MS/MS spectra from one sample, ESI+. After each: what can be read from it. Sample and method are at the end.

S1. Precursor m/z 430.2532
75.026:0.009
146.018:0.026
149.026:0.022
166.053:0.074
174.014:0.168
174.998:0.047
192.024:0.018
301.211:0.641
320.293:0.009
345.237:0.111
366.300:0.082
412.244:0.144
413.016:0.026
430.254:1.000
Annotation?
Losses from the precursor: H2O to 412.244, C5H7NO3 to 301.211. Tentative formulas, best first: C22H41NO3PS+ (score 0.71, explains 93%); C20H36N3O7+ (score 0.29, explains 69%). The first would be C22H40NO3PS as [M+H]+. Eluted at 338 s.

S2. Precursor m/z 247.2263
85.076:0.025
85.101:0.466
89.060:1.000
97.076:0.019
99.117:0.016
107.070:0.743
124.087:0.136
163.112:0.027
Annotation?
[M+H]+ of C14H30O3; a weak lead is 2-(2-decoxyethoxy)ethanol, CCCCCCCCCCOCCOCCO or something close to it. Eluted at 306 s.
Possible structures for C14H30O3 [M+H]+ (probability): 2-(2-decoxyethoxy)ethanol, CCCCCCCCCCOCCOCCO: 0.61 | 2-[2-(8-methylnonoxy)ethoxy]ethanol, CC(C)CCCCCCCOCCOCCO: 0.05 | something else: 0.34
Fragment ions: 85.101: C6H13+ | 107.070: C4H11O3+

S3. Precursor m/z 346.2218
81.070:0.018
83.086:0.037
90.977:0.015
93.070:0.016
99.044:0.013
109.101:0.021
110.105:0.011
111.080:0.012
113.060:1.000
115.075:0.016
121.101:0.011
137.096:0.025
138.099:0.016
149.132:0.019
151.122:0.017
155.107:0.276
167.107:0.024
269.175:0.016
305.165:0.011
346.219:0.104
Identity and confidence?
Likely formula C17H28O6 ([M+NH4]+, ion C17H32NO6+). Eluted at 286 s.
Fragment ions: 113.060: C6H9O2+ | 155.107: C9H15O2+ | 346.219: precursor

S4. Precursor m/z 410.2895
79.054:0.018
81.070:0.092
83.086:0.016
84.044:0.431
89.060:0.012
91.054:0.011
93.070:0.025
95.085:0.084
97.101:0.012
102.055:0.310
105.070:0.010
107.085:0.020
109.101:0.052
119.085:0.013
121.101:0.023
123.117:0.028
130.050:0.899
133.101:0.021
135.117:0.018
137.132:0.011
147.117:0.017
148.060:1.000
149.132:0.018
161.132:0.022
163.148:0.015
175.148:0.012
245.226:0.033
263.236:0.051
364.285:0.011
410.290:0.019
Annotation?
Likely formula C23H39NO5 ([M+H]+, ion C23H40NO5+). Eluted at 326 s.
Fragment ions: 81.070: C6H9+ | 84.044: C4H6NO+ | 95.085: C7H11+ | 102.055: C4H8NO2+ | 109.101: C8H13+ | 130.050: C5H8NO3+ | 148.060: C5H10NO4+ | 263.236: C18H31O+ | 410.290: precursor

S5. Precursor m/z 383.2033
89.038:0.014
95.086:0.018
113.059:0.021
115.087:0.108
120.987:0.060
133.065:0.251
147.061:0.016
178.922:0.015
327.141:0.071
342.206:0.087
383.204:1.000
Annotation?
[M+Na]+ of C18H32O7, probably Tributyl citrate, CCCCOC(=O)CC(O)(CC(=O)OCCCC)C(=O)OCCCC. This ion alone may not settle the call. Eluted at 331 s.
Fragment ions: 89.038: C7H5+ | 95.086: C7H11+ | 113.059: C6H9O2+ | 133.065: C9H9O+ | 327.141: C14H24NaO7+ (loss of C4H8) | 383.204: precursor

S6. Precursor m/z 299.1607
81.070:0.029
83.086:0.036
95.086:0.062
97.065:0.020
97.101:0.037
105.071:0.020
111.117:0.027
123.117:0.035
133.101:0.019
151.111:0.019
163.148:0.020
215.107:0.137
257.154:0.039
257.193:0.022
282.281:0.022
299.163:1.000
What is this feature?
Ion formula probably C17H24NaO3+. This ion alone may not settle the call. Eluted at 313 s.
Fragment ions: 81.070: C6H9+ | 83.086: C6H11+ | 95.086: C7H11+ | 97.065: C6H9O+ | 97.101: C7H13+ | 105.071: C8H9+ | 111.117: C8H15+ | 123.117: C9H15+ | 133.101: C10H13+ | 151.111: C10H15O+ | 163.148: C12H19+ | 215.107: C14H15O2+ (loss of C3H9NaO) | 257.154: C17H21O2+ (loss of H3NaO) | 299.163: precursor

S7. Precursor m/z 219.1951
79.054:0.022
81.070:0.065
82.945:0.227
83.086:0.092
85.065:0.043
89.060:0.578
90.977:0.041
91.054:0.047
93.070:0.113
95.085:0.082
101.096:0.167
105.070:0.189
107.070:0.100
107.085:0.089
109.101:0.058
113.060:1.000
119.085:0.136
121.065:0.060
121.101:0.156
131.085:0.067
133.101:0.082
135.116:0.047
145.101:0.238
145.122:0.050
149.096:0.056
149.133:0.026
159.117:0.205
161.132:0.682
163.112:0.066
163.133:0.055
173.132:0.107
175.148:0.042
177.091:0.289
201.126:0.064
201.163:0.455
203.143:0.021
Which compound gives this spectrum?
Composition C12H27O3+; not identified further. This scan alone may not settle the call. Eluted at 282 s.

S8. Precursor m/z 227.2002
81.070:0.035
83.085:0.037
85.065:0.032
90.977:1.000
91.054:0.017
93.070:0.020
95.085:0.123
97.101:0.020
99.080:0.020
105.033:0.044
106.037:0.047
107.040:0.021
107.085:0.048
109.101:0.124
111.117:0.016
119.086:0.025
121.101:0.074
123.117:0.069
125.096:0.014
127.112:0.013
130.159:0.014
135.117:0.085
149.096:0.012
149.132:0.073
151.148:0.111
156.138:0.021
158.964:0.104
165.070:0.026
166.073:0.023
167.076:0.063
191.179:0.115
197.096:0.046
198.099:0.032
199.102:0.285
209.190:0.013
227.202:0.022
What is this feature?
Likely formula C14H26O2 ([M+H]+, ion C14H27O2+). Some main peaks are unassigned, so the spectrum may be mixed. Eluted at 272 s.

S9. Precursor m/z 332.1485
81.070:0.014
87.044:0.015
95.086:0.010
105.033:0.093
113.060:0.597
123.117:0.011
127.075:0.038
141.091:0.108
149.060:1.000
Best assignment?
Tentatively Diethylene glycol dibenzoate, O=C(OCCOCCOC(=O)c1ccccc1)c1ccccc1 (C18H18O5, [M+NH4]+). Eluted at 283 s.
Possible structures for C18H18O5 [M+NH4]+ (probability): Diethylene glycol dibenzoate, O=C(OCCOCCOC(=O)c1ccccc1)c1ccccc1: 0.69 | something else: 0.31
Fragment ions: 105.033: C7H5O+ | 113.060: C6H9O2+ | 141.091: C8H13O2+ | 149.060: C9H9O2+

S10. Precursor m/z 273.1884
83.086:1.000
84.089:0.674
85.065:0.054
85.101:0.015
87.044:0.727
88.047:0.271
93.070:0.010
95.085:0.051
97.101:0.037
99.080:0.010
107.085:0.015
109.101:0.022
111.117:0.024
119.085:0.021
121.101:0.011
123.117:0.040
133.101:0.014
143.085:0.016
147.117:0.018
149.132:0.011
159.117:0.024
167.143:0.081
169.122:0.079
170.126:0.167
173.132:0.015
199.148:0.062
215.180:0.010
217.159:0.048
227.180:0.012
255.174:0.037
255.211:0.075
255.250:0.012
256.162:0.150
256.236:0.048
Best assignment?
Likely formula C14H22O4 ([M+NH4]+, ion C14H26NO4+). The selected precursor is its M+1 isotope peak. Eluted at 313 s.

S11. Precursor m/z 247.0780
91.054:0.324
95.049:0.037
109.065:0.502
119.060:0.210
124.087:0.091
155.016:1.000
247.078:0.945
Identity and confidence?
[M+H]+ of C14H14O2S, probably 1-methyl-4-(4-methylphenyl)sulfonylbenzene, Cc1ccc(S(=O)(=O)c2ccc(C)cc2)cc1. Eluted at 270 s.
Possible structures for C14H14O2S [M+H]+ (probability): 1-methyl-4-(4-methylphenyl)sulfonylbenzene, Cc1ccc(S(=O)(=O)c2ccc(C)cc2)cc1: 0.73 | something else: 0.27
Fragment ions: 91.054: C7H7+ (piece *c1ccc(C)cc1) | 109.065: C7H9O+ | 155.016: C7H7O2S+ (piece *S(=O)(=O)c1ccc(C)cc1) | 247.078: precursor

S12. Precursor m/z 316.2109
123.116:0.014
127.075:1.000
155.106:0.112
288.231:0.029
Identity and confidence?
Likely formula C16H26O5 ([M+NH4]+, ion C16H30NO5+). Eluted at 328 s.
Fragment ions: 127.075: C7H11O2+ | 155.106: C9H15O2+

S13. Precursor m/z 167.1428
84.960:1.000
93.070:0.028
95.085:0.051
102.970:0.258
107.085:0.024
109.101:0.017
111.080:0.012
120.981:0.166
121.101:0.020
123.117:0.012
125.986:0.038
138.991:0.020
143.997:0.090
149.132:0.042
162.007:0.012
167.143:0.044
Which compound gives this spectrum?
Ion formula probably C11H19O+. The call may need more than this one scan. Some main peaks are unassigned, so the spectrum may be mixed. Eluted at 276 s.

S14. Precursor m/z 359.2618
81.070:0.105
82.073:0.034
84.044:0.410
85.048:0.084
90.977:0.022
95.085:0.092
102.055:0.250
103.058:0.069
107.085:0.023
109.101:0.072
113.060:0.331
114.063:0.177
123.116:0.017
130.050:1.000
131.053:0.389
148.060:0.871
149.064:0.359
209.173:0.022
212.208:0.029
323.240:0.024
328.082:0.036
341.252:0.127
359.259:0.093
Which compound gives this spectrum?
[M+H]+ of C19H35NO5; probably 2-(tetradecanoylamino)pentanedioic acid, CCCCCCCCCCCCCC(=O)NC(CCC(=O)O)C(=O)O or a near isomer. The selected precursor is its M+1 isotope peak. Eluted at 304 s.

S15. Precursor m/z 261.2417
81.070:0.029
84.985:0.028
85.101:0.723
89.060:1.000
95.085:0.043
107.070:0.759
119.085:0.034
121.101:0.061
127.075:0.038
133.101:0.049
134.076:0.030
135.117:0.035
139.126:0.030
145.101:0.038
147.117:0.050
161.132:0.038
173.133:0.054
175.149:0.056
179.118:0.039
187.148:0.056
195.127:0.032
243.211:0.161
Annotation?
[M+H]+ of C15H32O3; a weak lead is 2-(2-undecoxyethoxy)ethanol, CCCCCCCCCCCOCCOCCO or something close to it. Eluted at 330 s.
Possible structures for C15H32O3 [M+H]+ (probability): 2-(2-undecoxyethoxy)ethanol, CCCCCCCCCCCOCCOCCO: 0.70 | something else: 0.30
Fragment ions: 85.101: C6H13+ | 95.085: C7H11+ | 107.070: C4H11O3+ | 121.101: C9H13+

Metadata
Organism or sample type: Homo sapiens
Acquired on: Q Exactive
Preparation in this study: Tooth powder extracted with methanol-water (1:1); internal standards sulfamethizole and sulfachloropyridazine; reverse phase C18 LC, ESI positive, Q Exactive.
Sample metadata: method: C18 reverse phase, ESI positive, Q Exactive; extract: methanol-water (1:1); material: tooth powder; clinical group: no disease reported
Dataset: phase2 1000 teeth
Keywords: Teeth, Stains
